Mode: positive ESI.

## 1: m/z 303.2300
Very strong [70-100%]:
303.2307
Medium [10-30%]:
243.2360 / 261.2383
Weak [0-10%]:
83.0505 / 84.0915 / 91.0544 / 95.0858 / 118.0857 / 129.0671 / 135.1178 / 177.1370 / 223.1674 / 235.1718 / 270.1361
Ion formula probably C18H32NaO2+. This scan alone may not settle the call. RT = 9.6 min

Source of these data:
Sample origin: Homo sapiens
Instrument: maXis 4G
Preparation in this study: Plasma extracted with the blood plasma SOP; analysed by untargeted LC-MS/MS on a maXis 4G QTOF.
Clinical group: liver cirrhosis
Material: blood plasma
Project: Nobel twin study blood plasma
